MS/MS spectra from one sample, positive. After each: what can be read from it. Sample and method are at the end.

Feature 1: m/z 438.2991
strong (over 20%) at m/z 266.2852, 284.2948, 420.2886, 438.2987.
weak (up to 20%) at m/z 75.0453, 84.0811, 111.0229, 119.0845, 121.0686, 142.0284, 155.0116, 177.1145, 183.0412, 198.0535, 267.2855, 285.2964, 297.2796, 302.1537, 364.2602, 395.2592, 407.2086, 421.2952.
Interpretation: Tentatively the lipid LPE O-16:1 (C21H44NO6P, [M+H]+). RT 4.5 min.
Annotated peaks: 438.2987 = precursor | 420.2886 = C21H43NO5P+ | 395.2592 = C19H40O6P+ | 364.2602 = C18H39NO4P+ | 284.2948 = C18H38NO+ | 266.2852 = C18H36N+ | 198.0535 = C5H13NO5P+ | 183.0412 = C5H12O5P+ | 155.0116 = C3H8O5P+ | 84.0811 = C5H10N+ | 75.0453 = C3H7O2+

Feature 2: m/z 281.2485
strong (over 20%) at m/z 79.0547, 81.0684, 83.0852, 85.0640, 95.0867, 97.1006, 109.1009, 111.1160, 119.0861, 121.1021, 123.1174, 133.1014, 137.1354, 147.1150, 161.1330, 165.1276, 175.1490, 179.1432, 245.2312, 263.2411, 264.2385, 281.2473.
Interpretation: C18H33O2+; most likely C18H32O2 as [M+H]+. No structure assigned. RT 4.5 min.
Annotated peaks: 281.2473 = precursor | 179.1432 = C12H19O+ | 165.1276 = C11H17O+ | 133.1014 = C10H13+ | 123.1174 = C9H15+ | 121.1021 = C9H13+ | 119.0861 = C9H11+ | 109.1009 = C8H13+ | 97.1006 = C7H13+ | 95.0867 = C7H11+ | 83.0852 = C6H11+ | 79.0547 = C6H7+

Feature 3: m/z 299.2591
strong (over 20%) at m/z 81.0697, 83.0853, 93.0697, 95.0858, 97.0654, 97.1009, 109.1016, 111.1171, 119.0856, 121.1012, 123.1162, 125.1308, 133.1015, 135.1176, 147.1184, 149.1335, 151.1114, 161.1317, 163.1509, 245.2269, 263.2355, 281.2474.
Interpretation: Composition C18H35O3+; not identified further. RT 4.6 min.
Annotated peaks: 281.2474 = C18H33O2+ | 245.2269 = C18H29+ | 151.1114 = C10H15O+ | 149.1335 = C11H17+ | 135.1176 = C10H15+ | 133.1015 = C10H13+ | 121.1012 = C9H13+ | 119.0856 = C9H11+ | 111.1171 = C8H15+ | 109.1016 = C8H13+ | 97.1009 = C7H13+ | 97.0654 = C6H9O+ | 95.0858 = C7H11+ | 93.0697 = C7H9+ | 83.0853 = C6H11+ | 81.0697 = C6H9+

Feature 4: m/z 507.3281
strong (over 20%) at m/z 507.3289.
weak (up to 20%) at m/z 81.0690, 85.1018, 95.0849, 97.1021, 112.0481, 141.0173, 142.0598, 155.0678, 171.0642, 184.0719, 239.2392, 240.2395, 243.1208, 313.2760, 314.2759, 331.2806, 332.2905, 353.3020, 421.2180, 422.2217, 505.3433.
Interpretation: By mass alone: 97.1021 C7H13+, 85.1018 C6H13+. RT 4.7 min.

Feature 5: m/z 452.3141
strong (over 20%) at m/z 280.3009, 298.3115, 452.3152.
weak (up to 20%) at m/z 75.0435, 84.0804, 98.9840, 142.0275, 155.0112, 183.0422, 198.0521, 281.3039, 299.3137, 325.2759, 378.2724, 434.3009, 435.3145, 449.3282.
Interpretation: Tentatively the lipid LPE O-17:1 (C22H46NO6P, [M+H]+). RT 4.7 min.
Annotated peaks: 452.3152 = precursor | 325.2759 = C20H37O3+ | 298.3115 = C19H40NO+ | 280.3009 = C19H38N+ | 183.0422 = C5H12O5P+ | 155.0112 = C3H8O5P+ | 142.0275 = C2H9NO4P+ | 98.9840 = H4O4P+ | 84.0804 = C5H10N+ | 75.0435 = C3H7O2+

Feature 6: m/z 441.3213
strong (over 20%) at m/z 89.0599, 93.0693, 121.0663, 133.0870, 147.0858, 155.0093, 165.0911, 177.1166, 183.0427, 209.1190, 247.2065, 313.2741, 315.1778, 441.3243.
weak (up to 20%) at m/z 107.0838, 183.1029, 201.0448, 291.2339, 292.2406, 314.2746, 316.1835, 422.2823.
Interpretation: Ion formula probably C25H45O6+. RT 4.8 min.
Ranked candidates for C25H44O6 [M+H]+: CCCCCCCCCc1ccc(OCCOCCOCCOCCOCCO)cc1, p=0.37 | other, p=0.63
Annotated peaks: 441.3243 = precursor | 313.2741 = C19H37O3+ | 292.2406 = C19H32O2+• | 291.2339 = C19H31O2+ | 247.2065 = C17H27O+ | 209.1190 = C12H17O3+ | 183.1029 = C10H15O3+ | 165.0911 = C10H13O2+ | 93.0693 = C7H9+

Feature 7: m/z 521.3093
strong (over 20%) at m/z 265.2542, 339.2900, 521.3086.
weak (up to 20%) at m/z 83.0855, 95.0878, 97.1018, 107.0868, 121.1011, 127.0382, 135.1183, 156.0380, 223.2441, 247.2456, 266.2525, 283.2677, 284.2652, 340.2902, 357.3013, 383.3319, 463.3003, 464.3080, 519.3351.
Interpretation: By mass alone: 135.1183 C10H15+, 121.1011 C9H13+, 107.0868 C8H11+, 97.1018 C7H13+, 83.0855 C6H11+. RT 4.8 min.

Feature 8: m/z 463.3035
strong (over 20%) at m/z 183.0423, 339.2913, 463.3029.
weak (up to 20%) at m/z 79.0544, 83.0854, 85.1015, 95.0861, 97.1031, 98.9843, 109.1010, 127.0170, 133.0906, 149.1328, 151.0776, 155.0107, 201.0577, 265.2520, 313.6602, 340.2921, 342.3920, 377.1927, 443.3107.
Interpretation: C25H44NaO6+; most likely C25H44O6 as [M+Na]+. No structure assigned. Another ion of the same compound would help confirm this. RT 4.8 min.
Annotated peaks: 463.3029 = precursor | 377.1927 = C19H30NaO6+ | 339.2913 = C21H39O3+ | 149.1328 = C11H17+ | 109.1010 = C8H13+ | 85.1015 = C6H13+ | 83.0854 = C6H11+ | 79.0544 = C6H7+

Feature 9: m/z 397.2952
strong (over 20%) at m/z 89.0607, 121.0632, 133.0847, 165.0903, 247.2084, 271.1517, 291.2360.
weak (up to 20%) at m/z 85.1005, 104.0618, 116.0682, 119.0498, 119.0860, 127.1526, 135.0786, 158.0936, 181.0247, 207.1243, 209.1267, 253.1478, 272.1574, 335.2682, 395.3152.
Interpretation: Ion formula probably C23H41O5+. RT 4.8 min.

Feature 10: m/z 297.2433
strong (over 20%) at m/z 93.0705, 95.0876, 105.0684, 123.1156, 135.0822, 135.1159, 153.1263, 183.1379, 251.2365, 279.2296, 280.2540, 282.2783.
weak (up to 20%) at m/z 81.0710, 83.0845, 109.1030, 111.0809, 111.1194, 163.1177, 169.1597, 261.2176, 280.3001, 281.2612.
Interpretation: Composition C18H33O3+; not identified further. A better scan would help confirm this. RT 4.9 min.

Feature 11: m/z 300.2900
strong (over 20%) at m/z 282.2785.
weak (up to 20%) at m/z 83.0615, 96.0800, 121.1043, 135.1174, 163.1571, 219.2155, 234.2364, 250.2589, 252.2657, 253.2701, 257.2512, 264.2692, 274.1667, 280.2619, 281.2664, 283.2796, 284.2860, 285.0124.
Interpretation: Composition C18H38NO2+; not identified further. A better scan would help confirm this. RT 4.9 min.
Annotated peaks: 282.2785 = C18H36NO+ | 264.2692 = C18H34N+ | 135.1174 = C10H15+

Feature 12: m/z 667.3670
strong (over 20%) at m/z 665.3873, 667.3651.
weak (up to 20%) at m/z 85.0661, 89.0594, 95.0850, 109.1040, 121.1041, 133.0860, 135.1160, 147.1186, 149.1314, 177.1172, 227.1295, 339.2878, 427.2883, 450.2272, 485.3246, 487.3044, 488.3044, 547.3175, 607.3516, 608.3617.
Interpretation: Losses from the precursor: C6H12O6 to 487.3044. By mass alone: 95.0850 C7H11+, 89.0594 C4H9O2+, 85.0661 C5H9O+. Commonly read as 89.0594 (polyethylene glycol unit), though other structures fit. RT 5.0 min.

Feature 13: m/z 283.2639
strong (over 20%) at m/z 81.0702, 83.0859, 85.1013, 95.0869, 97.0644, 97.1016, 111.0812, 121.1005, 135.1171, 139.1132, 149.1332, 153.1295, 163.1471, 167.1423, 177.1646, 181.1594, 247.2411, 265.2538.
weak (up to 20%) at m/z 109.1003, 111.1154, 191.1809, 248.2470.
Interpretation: Composition C18H35O2+; not identified further. RT 5.0 min.
Annotated peaks: 265.2538 = C18H33O+ | 181.1594 = C12H21O+ | 149.1332 = C11H17+ | 139.1132 = C9H15O+ | 135.1171 = C10H15+ | 121.1005 = C9H13+ | 111.0812 = C7H11O+ | 97.1016 = C7H13+ | 97.0644 = C6H9O+ | 85.1013 = C6H13+ | 83.0859 = C6H11+ | 81.0702 = C6H9+

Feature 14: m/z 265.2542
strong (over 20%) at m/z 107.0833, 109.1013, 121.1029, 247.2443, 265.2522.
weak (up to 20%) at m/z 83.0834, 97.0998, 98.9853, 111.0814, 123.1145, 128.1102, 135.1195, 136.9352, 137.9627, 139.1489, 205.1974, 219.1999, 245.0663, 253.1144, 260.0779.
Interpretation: C18H33O+; most likely C18H32O as [M+H]+. No structure assigned. RT 5.1 min.

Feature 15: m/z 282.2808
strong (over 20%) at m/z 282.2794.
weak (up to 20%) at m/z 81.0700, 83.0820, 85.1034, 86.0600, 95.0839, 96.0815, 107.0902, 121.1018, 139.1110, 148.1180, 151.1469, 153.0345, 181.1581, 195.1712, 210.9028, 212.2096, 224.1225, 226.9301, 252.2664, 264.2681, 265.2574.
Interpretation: Ion formula probably C18H36NO+. RT 5.1 min.

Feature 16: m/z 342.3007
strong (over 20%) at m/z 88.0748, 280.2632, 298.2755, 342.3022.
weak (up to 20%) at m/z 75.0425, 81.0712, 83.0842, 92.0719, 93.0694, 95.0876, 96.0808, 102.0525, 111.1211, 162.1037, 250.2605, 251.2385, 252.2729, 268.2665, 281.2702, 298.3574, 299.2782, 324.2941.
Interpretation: Ion formula probably C20H40NO3+. A better scan would help confirm this. RT 5.1 min.
Annotated peaks: 342.3022 = precursor | 298.2755 = C18H36NO2+ | 280.2632 = C18H34NO+ | 251.2385 = C17H31O+ | 96.0808 = C6H10N+ | 93.0694 = C7H9+ | 92.0719 = C3H10NO2+ | 81.0712 = C6H9+

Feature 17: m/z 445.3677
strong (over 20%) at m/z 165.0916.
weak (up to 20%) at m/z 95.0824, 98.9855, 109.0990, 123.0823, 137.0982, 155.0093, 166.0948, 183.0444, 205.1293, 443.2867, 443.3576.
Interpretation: Ion formula probably C29H49O3+. Likely class: Prenol lipids. RT 5.2 min.
Annotated peaks: 165.0916 = C10H13O2+

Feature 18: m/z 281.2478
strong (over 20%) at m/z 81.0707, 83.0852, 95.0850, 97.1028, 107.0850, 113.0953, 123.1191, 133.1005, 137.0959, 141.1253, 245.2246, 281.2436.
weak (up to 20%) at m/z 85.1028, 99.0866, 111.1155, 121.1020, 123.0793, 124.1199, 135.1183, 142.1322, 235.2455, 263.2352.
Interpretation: Composition C18H33O2+; not identified further. A better scan would help confirm this. RT 5.2 min.

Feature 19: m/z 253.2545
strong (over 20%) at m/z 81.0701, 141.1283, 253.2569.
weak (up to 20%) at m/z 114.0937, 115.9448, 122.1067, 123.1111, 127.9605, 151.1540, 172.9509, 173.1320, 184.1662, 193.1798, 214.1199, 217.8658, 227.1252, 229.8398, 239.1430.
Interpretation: Composition C17H33O+; not identified further. A better scan would help confirm this. RT 5.2 min.

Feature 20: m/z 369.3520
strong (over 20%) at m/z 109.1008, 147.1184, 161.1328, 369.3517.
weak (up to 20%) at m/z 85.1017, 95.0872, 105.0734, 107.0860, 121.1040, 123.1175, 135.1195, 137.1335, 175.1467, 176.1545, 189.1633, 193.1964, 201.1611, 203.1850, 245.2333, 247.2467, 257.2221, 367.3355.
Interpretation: Composition C27H45+; not identified further. RT 5.3 min.

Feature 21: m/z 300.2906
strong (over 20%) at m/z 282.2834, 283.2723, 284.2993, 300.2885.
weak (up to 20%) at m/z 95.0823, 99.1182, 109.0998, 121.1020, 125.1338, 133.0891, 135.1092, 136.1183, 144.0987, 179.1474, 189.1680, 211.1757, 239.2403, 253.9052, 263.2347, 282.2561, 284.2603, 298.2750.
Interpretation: Composition C18H38NO2+; not identified further. RT 5.3 min.

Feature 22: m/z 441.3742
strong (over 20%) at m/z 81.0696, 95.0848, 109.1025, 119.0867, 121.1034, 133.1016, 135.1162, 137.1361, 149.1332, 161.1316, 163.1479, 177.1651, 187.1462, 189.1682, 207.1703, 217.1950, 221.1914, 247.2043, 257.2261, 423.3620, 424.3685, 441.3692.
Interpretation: Losses from the precursor: H2O to 423.3620. Candidate ion formulas, none certain: C30H49O2+ (score 0.95, explains 64%). Assuming C30H49O2+: peaks explained: 423.3620 C30H47O+, 257.2261 C19H29+, 221.1914 C15H25O+, 217.1950 C16H25+, 177.1651 C13H21+, 163.1479 C12H19+, 149.1332 C11H17+, 135.1162 C10H15+, 133.1016 C10H13+, 119.0867 C9H11+, 109.1025 C8H13+, 95.0848 C7H11+, 81.0696 C6H9+. RT 5.4 min.

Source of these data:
Species: Homo sapiens
Acquired on: maXis
Study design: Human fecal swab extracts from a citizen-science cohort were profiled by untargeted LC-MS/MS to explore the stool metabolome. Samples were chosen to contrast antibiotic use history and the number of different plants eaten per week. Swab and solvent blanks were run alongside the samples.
Material: feces (swab extract)
Extract: 90% ethanol
Study: AMG 500 09202016
